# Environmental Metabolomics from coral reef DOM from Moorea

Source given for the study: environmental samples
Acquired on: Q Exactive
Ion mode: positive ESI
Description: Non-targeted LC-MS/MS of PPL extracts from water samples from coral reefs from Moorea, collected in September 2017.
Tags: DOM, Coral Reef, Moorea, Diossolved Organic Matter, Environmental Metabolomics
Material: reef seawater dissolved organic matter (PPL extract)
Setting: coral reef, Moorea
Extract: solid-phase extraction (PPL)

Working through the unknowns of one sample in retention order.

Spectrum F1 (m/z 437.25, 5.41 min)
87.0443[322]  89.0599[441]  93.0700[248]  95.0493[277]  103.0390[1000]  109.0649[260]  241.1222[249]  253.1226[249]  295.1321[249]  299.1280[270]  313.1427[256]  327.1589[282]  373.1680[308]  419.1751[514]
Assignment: Small ions: 109.0649 C7H9O+, 103.0390 C4H7O3+, 95.0493 C6H7O+, 93.0700 C7H9+, 89.0599 C4H9O2+, 87.0443 C4H7O2+. Possible markers: 89.0599 (polyethylene glycol unit).

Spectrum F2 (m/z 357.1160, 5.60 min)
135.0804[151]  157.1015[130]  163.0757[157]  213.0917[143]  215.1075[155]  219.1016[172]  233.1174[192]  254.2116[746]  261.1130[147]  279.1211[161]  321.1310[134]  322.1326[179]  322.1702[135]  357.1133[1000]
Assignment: Small ions: 157.1015 C12H13+, 135.0804 C9H11O+.

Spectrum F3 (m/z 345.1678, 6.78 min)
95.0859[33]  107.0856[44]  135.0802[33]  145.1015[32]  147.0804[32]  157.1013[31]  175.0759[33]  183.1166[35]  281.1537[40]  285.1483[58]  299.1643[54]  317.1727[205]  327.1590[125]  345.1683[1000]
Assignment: Small ions: 157.1013 C12H13+, 145.1015 C11H13+, 107.0856 C8H11+, 95.0859 C7H11+.

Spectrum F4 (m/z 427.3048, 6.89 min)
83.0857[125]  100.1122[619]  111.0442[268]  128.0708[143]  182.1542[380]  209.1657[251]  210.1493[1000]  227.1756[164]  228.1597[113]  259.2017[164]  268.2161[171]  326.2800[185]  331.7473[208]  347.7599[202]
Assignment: Small ions: 128.0708 C6H10NO2+, 111.0442 C6H7O2+, 100.1122 C6H14N+, 83.0857 C6H11+.

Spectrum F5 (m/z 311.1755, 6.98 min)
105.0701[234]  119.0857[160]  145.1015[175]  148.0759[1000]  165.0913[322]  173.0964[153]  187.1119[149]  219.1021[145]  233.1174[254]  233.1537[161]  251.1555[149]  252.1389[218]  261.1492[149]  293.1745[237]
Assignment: Small ions: 145.1015 C11H13+, 119.0857 C9H11+, 105.0701 C8H9+.

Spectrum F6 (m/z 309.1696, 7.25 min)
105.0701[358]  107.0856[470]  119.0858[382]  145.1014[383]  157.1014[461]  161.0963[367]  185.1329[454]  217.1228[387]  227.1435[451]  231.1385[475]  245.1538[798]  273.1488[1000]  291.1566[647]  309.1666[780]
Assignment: Small ions: 157.1014 C12H13+, 145.1014 C11H13+, 119.0858 C9H11+, 107.0856 C8H11+, 105.0701 C8H9+.

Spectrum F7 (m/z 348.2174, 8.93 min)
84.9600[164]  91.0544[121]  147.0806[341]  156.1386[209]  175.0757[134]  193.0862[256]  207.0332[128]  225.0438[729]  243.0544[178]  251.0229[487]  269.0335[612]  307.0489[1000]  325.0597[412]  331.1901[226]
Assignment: Small ions: 156.1386 C9H18NO+, 91.0544 C7H7+.

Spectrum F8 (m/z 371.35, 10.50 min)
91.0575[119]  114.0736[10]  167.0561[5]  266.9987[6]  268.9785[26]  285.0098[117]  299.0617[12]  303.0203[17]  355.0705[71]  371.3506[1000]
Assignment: Reads as siloxane background ion. Estimated probability 0.95.

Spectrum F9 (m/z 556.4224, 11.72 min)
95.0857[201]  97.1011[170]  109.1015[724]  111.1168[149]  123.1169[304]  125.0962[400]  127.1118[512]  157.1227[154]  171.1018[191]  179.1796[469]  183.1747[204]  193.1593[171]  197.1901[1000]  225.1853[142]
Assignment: Small ions: 171.1018 C9H15O3+, 157.1227 C9H17O2+, 127.1118 C8H15O+, 125.0962 C8H13O+, 123.1169 C9H15+, 111.1168 C8H15+, 109.1015 C8H13+, 97.1011 C7H13+, 95.0857 C7H11+.
